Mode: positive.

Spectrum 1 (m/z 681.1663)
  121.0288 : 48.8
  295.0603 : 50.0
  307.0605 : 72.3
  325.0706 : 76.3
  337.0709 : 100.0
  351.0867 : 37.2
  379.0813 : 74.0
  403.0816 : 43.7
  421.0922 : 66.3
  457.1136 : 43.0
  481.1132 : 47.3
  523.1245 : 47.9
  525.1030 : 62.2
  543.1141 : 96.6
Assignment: [M+H]+ of C30H32O18; a weak lead is O=C(O)CC(=O)OC1C(CO)OC(c2c(O)c(C3OC(CO)C(O)C(O)C3O)c3oc(-c4ccc(O)cc4)cc(=O)c3c2O)C(O)C1O or something close to it. Estimated probability 0.51. Collision energy 27.5.
Fragment ions: 543.1141 C26H23O13+ (C4H10O5 lost); 523.1245 C27H23O11+ (C3H10O7 lost); 481.1132 C25H21O10+; 457.1136 C23H21O10+; 421.0922 C23H17O8+; 379.0813 C21H15O7+; 351.0867 C20H15O6+; 337.0709 C19H13O6+; 325.0706 C18H13O6+; 307.0605 C18H11O5+; 295.0603 C17H11O5+; 121.0288 C7H5O2+
Structure candidates for C30H32O18 [M+H]+, most likely first: O=C(O)CC(=O)OCC1OC(c2c(O)c(C3OC(CO)C(O)C(O)C3O)c3oc(-c4ccc(O)cc4)cc(=O)c3c2O)C(O)C(O)C1O (in silico), p=0.05; O=C(O)CC(=O)OCC1OC(c2c(O)c(C3OC(CO)C(O)C(O)C3O)c(O)c3c(=O)cc(-c4ccc(O)cc4)oc23)C(O)C(O)C1O (in silico), p=0.04; O=C(O)CC(=O)OC1C(CO)OC(c2c(O)c(C3OC(CO)C(O)C(O)C3O)c3oc(-c4ccc(O)cc4)cc(=O)c3c2O)C(O)C1O, p=0.03; other, p=0.88

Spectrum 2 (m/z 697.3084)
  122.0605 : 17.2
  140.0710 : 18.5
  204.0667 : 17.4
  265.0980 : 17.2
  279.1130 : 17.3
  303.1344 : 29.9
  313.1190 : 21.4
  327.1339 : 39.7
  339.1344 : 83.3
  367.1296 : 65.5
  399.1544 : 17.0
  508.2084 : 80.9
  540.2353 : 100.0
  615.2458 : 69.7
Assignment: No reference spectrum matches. No confident formula. Fragments with one fitting formula: 140.0710 C7H10NO2+, 122.0605 C7H8NO+. Collision energy 27.5.

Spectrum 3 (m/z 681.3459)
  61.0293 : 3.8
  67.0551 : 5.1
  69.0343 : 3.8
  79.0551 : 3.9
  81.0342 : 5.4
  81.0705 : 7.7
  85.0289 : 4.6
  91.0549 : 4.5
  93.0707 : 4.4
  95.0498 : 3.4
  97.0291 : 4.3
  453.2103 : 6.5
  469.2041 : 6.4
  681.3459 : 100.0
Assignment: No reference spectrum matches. No confident formula. Fragments with one fitting formula: 85.0289 C4H5O2+. Collision energy 27.5.

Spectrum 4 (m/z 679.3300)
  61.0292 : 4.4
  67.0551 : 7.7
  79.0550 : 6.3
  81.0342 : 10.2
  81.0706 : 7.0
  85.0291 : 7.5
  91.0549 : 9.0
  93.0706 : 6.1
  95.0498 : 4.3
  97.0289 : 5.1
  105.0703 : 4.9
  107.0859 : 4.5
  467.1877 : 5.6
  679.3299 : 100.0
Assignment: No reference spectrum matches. No confident formula. Fragments with one fitting formula: 107.0859 C8H11+, 105.0703 C8H9+, 97.0289 C5H5O2+. Collision energy 27.5.

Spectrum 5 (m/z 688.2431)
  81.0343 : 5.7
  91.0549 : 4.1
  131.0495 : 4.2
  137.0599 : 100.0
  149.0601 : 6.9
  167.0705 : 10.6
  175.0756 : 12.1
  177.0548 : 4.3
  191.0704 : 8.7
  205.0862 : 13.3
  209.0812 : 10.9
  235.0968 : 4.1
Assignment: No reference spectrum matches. Tentative formulas, best first: C23H47NO20P+, score 0.19. Fragments with one fitting formula: 167.0705 C9H11O3+, 137.0599 C8H9O2+. Collision energy 27.5.

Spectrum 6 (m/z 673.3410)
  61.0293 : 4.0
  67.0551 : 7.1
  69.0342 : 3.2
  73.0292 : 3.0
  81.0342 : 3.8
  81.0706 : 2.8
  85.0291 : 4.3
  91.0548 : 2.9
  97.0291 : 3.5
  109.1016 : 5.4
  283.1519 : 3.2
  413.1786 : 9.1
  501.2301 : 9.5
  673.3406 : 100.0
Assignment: C31H54NaO14+; most likely C31H54O14 as [M+Na]+. No structure assigned. Estimated probability 0.83. Collision energy 27.5.
Fragment ions: 673.3406 C31H54NaO14+ precursor; 501.2301 C22H38NaO11+ (C9H16O3 lost); 413.1786 C18H30NaO9+; 283.1519 C13H24NaO5+; 109.1016 C8H13+; 97.0291 C5H5O2+; 91.0548 C7H7+; 85.0291 C4H5O2+; 81.0706 C6H9+; 81.0342 C5H5O+; 73.0292 C3H5O2+; 69.0342 C4H5O+; 67.0551 C5H7+; 61.0293 C2H5O2+

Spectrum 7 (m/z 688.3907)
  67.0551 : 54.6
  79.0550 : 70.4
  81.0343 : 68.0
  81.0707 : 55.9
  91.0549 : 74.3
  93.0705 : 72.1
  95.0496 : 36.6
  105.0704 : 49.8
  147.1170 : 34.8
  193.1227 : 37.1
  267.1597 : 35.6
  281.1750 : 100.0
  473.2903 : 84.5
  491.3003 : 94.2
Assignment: C34H58NO13+; most likely C34H54O13 as [M+NH4]+. No structure assigned. Estimated probability 0.88. Collision energy 27.5.
Fragment ions: 491.3003 C28H43O7+ (C6H15NO6 lost); 281.1750 C16H25O4+; 267.1597 C15H23O4+; 193.1227 C12H17O2+; 147.1170 C11H15+; 105.0704 C8H9+; 95.0496 C6H7O+; 93.0705 C7H9+; 91.0549 C7H7+; 81.0707 C6H9+; 81.0343 C5H5O+; 79.0550 C6H7+; 67.0551 C5H7+

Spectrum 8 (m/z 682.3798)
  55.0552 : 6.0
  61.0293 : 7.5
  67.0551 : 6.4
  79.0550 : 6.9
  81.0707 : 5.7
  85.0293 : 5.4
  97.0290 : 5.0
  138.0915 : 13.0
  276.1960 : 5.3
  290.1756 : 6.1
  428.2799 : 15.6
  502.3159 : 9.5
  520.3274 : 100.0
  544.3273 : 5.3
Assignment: Tentative composition C35H56NO12+. Estimated probability 0.78. Collision energy 27.5.
Fragment ions: 544.3273 C31H46NO7+ (C4H10O5 lost); 520.3274 C29H46NO7+ (C6H10O5 lost); 502.3159 C29H44NO6+ (C6H12O6 lost); 428.2799 C26H38NO4+; 290.1756 C17H24NO3+; 276.1960 C17H26NO2+; 138.0915 C8H12NO+; 97.0290 C5H5O2+; 85.0293 C4H5O2+; 81.0707 C6H9+; 79.0550 C6H7+; 67.0551 C5H7+; 61.0293 C2H5O2+; 55.0552 C4H7+

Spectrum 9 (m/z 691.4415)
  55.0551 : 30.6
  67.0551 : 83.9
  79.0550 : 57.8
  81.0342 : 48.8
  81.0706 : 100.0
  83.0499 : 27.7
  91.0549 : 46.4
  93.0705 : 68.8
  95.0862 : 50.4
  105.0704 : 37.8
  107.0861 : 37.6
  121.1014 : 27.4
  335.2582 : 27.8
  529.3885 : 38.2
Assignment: Tentative composition C39H63O10+. Estimated probability 0.56. Collision energy 27.5.
Fragment ions: 529.3885 C33H53O5+ (C6H10O5 lost); 335.2582 C21H35O3+; 121.1014 C9H13+; 107.0861 C8H11+; 105.0704 C8H9+; 95.0862 C7H11+; 93.0705 C7H9+; 91.0549 C7H7+; 83.0499 C5H7O+; 81.0706 C6H9+; 81.0342 C5H5O+; 79.0550 C6H7+; 67.0551 C5H7+; 55.0551 C4H7+

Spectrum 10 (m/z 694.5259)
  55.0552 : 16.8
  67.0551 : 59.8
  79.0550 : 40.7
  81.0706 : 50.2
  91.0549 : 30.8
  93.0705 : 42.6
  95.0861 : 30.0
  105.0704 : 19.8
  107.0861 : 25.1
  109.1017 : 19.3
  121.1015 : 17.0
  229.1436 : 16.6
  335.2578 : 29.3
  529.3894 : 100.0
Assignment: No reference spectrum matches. No confident formula. Fragments with one fitting formula: 121.1015 C9H13+, 109.1017 C8H13+, 107.0861 C8H11+, 105.0704 C8H9+, 95.0861 C7H11+. Collision energy 27.5.

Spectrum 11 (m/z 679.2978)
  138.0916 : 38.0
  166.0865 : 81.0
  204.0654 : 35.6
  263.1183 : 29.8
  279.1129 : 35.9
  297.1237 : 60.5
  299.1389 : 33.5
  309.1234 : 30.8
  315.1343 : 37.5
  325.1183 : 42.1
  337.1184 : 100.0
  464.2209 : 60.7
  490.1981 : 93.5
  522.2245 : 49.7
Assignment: Tentatively Hv-NCC-1, COC(=O)C1C(=O)c2c([nH]c(Cc3[nH]c(C=O)c(C)c3CCO)c2C)C1c1[nH]c(CC2NC(=O)C(C(O)CO)=C2C)c(C)c1CCC(=O)O (C35H42N4O10, [M+H]+). Class: Tetrapyrroles and derivatives. Estimated probability 0.58. Collision energy 27.5.
Fragment ions: 522.2245 C28H32N3O7+ (C7H11NO3 lost); 490.1981 C27H28N3O6+ (C8H15NO4 lost); 337.1184 C19H17N2O4+; 325.1183 C18H17N2O4+; 315.1343 C17H19N2O4+; 309.1234 C18H17N2O3+; 299.1389 C17H19N2O3+; 297.1237 C17H17N2O3+; 279.1129 C17H15N2O2+; 263.1183 C17H15N2O+; 204.0654 C11H10NO3+; 166.0865 C9H12NO2+; 138.0916 C8H12NO+
Structure candidates for C35H42N4O10 [M+H]+, most likely first: Hv-NCC-1, COC(=O)C1C(=O)c2c([nH]c(Cc3[nH]c(C=O)c(C)c3CCO)c2C)C1c1[nH]c(CC2NC(=O)C(C(O)CO)=C2C)c(C)c1CCC(=O)O, p=0.58; other, p=0.42

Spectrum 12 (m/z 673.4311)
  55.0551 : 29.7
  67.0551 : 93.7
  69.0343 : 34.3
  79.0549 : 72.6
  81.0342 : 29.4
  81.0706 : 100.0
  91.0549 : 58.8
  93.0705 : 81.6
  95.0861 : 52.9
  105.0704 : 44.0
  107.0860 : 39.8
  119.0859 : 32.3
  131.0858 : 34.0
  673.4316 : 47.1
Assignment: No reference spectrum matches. No confident formula. Fragments with one fitting formula: 131.0858 C10H11+, 119.0859 C9H11+, 107.0860 C8H11+, 105.0704 C8H9+, 95.0861 C7H11+, 93.0705 C7H9+. Collision energy 27.5.

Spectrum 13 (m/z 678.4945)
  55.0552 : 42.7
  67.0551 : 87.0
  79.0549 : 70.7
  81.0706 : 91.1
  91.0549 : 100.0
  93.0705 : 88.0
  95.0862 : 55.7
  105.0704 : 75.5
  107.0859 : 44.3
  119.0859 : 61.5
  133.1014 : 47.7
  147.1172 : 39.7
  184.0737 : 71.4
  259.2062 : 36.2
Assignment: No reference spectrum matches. No confident formula. Fragments with one fitting formula: 147.1172 C11H15+, 133.1014 C10H13+, 119.0859 C9H11+, 107.0859 C8H11+, 105.0704 C8H9+, 93.0705 C7H9+. Collision energy 27.5.

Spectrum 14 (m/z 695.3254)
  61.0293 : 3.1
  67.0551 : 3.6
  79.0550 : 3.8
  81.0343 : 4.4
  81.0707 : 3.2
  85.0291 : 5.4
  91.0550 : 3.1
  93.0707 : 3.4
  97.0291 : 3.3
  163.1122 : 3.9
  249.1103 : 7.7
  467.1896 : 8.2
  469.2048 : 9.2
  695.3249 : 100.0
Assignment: Tentative composition C33H52NaO14+. Estimated probability 0.56. Collision energy 27.5.
Fragment ions: 695.3249 C33H52NaO14+ precursor; 469.2048 C21H34NaO10+; 467.1896 C21H32NaO10+; 249.1103 C12H18NaO4+; 163.1122 C11H15O+; 97.0291 C5H5O2+; 93.0707 C7H9+; 91.0550 C7H7+; 85.0291 C4H5O2+; 81.0707 C6H9+; 81.0343 C5H5O+; 79.0550 C6H7+; 67.0551 C5H7+; 61.0293 C2H5O2+

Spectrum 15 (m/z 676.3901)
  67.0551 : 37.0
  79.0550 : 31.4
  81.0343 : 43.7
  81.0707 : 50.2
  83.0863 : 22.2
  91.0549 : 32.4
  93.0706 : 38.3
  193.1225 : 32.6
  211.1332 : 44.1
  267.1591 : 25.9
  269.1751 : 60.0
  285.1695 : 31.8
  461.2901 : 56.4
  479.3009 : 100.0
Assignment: C33H58NO13+; most likely C33H54O13 as [M+NH4]+. No structure assigned. Estimated probability 0.83. Collision energy 27.5.
Fragment ions: 479.3009 C27H43O7+ (C6H15NO6 lost); 285.1695 C15H25O5+; 269.1751 C15H25O4+; 267.1591 C15H23O4+; 211.1332 C12H19O3+; 193.1225 C12H17O2+; 93.0706 C7H9+; 91.0549 C7H7+; 83.0863 C6H11+; 81.0707 C6H9+; 81.0343 C5H5O+; 79.0550 C6H7+; 67.0551 C5H7+

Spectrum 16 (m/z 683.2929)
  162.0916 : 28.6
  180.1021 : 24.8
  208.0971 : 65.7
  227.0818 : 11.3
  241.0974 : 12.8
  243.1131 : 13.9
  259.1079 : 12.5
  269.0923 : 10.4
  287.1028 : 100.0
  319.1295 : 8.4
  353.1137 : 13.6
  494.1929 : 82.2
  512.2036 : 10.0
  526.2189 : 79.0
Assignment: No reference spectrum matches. Tentative formulas, best first: C34H43N4O11+, score 0.14. Collision energy 27.5.

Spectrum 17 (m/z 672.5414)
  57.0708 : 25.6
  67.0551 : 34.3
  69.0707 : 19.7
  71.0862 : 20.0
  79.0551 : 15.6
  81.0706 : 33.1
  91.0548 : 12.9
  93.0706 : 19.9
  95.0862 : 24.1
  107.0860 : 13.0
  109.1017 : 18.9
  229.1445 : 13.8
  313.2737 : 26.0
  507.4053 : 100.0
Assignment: C38H74NO8+; most likely C38H70O8 as [M+NH4]+. No structure assigned. Estimated probability 0.88. Collision energy 27.5.
Fragment ions: 313.2737 C19H37O3+; 229.1445 C12H21O4+; 109.1017 C8H13+; 107.0860 C8H11+; 95.0862 C7H11+; 93.0706 C7H9+; 91.0548 C7H7+; 81.0706 C6H9+; 79.0551 C6H7+; 71.0862 C5H11+; 69.0707 C5H9+; 67.0551 C5H7+; 57.0708 C4H9+

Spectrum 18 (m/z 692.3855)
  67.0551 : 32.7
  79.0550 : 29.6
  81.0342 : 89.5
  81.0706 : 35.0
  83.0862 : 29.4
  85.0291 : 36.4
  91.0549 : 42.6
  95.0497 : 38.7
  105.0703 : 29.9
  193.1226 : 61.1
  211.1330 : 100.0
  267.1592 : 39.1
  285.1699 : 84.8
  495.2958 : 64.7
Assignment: A weak lead: MGDG 24:4;O4, C33H54O14, [M+NH4]+. Estimated probability 0.56. Collision energy 27.5.
Fragment ions: 495.2958 C27H43O8+ (C6H15NO6 lost); 285.1699 C15H25O5+; 267.1592 C15H23O4+; 211.1330 C12H19O3+; 193.1226 C12H17O2+; 105.0703 C8H9+; 95.0497 C6H7O+; 91.0549 C7H7+; 85.0291 C4H5O2+; 83.0862 C6H11+; 81.0706 C6H9+; 81.0342 C5H5O+; 79.0550 C6H7+; 67.0551 C5H7+

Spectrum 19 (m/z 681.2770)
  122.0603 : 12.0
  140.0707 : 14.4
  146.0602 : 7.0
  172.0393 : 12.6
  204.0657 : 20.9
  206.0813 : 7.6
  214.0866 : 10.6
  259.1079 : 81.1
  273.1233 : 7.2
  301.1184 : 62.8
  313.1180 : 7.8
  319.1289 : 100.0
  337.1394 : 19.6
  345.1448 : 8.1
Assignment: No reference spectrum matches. Tentative formulas, best first: C34H41N4O11+, score 0.27. Fragments with one fitting formula: 140.0707 C7H10NO2+, 122.0603 C7H8NO+. Collision energy 27.5.

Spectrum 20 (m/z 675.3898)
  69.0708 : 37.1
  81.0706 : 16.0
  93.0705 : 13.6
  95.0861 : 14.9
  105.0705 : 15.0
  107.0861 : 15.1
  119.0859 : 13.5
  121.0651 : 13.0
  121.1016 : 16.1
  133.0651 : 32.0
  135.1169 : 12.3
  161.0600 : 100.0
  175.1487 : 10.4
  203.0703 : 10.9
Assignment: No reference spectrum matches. No confident formula. Fragments with one fitting formula: 135.1169 C10H15+, 121.1016 C9H13+, 121.0651 C8H9O+, 119.0859 C9H11+, 107.0861 C8H11+, 105.0705 C8H9+, 95.0861 C7H11+, 93.0705 C7H9+. Collision energy 27.5.

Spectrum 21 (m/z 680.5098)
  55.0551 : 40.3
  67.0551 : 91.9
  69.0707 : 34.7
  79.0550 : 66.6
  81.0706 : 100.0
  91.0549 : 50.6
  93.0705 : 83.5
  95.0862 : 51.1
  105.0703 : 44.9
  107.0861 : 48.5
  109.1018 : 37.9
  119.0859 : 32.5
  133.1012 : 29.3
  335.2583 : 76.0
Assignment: Tentative composition C39H70NO8+. Collision energy 27.5.
Fragment ions: 335.2583 C21H35O3+; 133.1012 C10H13+; 119.0859 C9H11+; 109.1018 C8H13+; 107.0861 C8H11+; 105.0703 C8H9+; 95.0862 C7H11+; 93.0705 C7H9+; 91.0549 C7H7+; 81.0706 C6H9+; 79.0550 C6H7+; 69.0707 C5H9+; 67.0551 C5H7+; 55.0551 C4H7+

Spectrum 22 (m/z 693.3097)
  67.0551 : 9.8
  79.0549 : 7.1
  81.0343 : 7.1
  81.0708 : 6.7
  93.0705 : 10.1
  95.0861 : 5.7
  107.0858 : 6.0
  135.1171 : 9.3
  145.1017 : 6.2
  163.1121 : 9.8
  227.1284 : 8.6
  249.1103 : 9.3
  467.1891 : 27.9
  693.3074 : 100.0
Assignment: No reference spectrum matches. No confident formula. Fragments with one fitting formula: 163.1121 C11H15O+, 145.1017 C11H13+, 135.1171 C10H15+, 107.0858 C8H11+, 95.0861 C7H11+. Collision energy 27.5.

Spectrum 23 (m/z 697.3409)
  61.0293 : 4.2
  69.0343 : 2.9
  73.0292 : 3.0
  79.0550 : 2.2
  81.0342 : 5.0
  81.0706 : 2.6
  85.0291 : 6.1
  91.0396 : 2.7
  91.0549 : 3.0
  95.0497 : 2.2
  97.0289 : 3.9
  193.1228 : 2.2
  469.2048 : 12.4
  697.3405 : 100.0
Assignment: A weak lead: MGDG 24:4;O4, C33H54O14, [M+Na]+. Estimated probability 0.52. Collision energy 27.5.
Fragment ions: 697.3405 C33H54NaO14+ precursor; 469.2048 C21H34NaO10+; 193.1228 C12H17O2+; 97.0289 C5H5O2+; 95.0497 C6H7O+; 91.0549 C7H7+; 91.0396 C3H7O3+; 85.0291 C4H5O2+; 81.0706 C6H9+; 81.0342 C5H5O+; 79.0550 C6H7+; 73.0292 C3H5O2+; 69.0343 C4H5O+; 61.0293 C2H5O2+

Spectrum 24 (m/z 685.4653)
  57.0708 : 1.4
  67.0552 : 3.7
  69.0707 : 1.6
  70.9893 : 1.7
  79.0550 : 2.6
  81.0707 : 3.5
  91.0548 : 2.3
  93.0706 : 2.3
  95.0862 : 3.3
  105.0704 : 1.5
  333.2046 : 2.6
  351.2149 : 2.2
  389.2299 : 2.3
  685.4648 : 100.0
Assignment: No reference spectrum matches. No confident formula. Fragments with one fitting formula: 105.0704 C8H9+, 95.0862 C7H11+, 91.0548 C7H7+. Collision energy 27.5.

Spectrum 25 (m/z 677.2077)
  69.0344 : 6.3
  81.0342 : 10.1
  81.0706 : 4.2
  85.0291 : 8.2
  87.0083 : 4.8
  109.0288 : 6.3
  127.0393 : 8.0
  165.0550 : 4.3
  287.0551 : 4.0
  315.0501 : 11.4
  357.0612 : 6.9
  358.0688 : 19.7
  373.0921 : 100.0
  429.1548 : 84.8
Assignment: C32H37O16+; most likely C32H36O16 as [M+H]+. No structure assigned. Estimated probability 0.80. Collision energy 27.5.
Fragment ions: 429.1548 C23H25O8+; 373.0921 C19H17O8+; 358.0688 C18H14O8+•; 357.0612 C18H13O8+; 315.0501 C16H11O7+; 287.0551 C15H11O6+; 165.0550 C9H9O3+; 127.0393 C6H7O3+; 109.0288 C6H5O2+; 87.0083 C3H3O3+; 85.0291 C4H5O2+; 81.0706 C6H9+; 81.0342 C5H5O+; 69.0344 C4H5O+

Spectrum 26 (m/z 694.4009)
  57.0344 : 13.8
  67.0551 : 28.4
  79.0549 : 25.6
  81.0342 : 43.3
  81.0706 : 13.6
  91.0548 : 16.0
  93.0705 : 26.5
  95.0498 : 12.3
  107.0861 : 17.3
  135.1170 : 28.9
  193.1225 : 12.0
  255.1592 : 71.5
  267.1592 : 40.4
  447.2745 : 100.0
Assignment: C33H60NO14+; most likely C33H56O14 as [M+NH4]+. No structure assigned. Estimated probability 0.95. Collision energy 27.5.
Fragment ions: 267.1592 C15H23O4+; 255.1592 C14H23O4+; 193.1225 C12H17O2+; 135.1170 C10H15+; 107.0861 C8H11+; 95.0498 C6H7O+; 93.0705 C7H9+; 91.0548 C7H7+; 81.0706 C6H9+; 81.0342 C5H5O+; 79.0549 C6H7+; 67.0551 C5H7+; 57.0344 C3H5O+

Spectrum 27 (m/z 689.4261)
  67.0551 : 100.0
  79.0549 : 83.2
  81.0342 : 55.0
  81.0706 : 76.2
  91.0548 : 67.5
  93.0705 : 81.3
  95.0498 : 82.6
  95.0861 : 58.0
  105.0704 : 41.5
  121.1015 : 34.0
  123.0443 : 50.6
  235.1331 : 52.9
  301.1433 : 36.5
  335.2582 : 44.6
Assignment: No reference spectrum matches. No confident formula. Fragments with one fitting formula: 123.0443 C7H7O2+, 121.1015 C9H13+, 105.0704 C8H9+, 95.0861 C7H11+, 95.0498 C6H7O+, 93.0705 C7H9+, 91.0548 C7H7+. Collision energy 27.5.

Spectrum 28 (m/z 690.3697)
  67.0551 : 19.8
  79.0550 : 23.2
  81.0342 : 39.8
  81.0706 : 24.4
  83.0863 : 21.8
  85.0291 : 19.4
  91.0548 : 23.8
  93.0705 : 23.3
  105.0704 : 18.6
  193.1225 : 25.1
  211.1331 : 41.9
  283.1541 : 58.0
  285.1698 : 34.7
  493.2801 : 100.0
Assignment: A weak lead: MGDG 24:5;O4, C33H52O14, [M+NH4]+. Estimated probability 0.52. Collision energy 27.5.
Fragment ions: 493.2801 C27H41O8+ (C6H15NO6 lost); 285.1698 C15H25O5+; 283.1541 C15H23O5+; 211.1331 C12H19O3+; 193.1225 C12H17O2+; 105.0704 C8H9+; 93.0705 C7H9+; 91.0548 C7H7+; 85.0291 C4H5O2+; 83.0863 C6H11+; 81.0706 C6H9+; 81.0342 C5H5O+; 79.0550 C6H7+; 67.0551 C5H7+

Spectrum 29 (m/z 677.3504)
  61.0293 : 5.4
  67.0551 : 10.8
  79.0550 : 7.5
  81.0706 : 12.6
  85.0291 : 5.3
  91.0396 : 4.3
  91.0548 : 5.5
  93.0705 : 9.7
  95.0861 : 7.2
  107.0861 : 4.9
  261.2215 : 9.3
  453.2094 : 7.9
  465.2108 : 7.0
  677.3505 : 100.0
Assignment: Tentative composition C34H54NaO12+. Estimated probability 0.63. Collision energy 27.5.
Fragment ions: 677.3505 C34H54NaO12+ precursor; 465.2108 C22H34NaO9+; 453.2094 C21H34NaO9+; 261.2215 C18H29O+; 107.0861 C8H11+; 95.0861 C7H11+; 93.0705 C7H9+; 91.0548 C7H7+; 91.0396 C3H7O3+; 85.0291 C4H5O2+; 81.0706 C6H9+; 79.0550 C6H7+; 67.0551 C5H7+; 61.0293 C2H5O2+

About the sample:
Study organism: Rhynchosia volubilis
Acquired on: Q Exactive
Data set: Reference metabolome of Rhynchosia volubilis, several tissues, redundant spectra removed
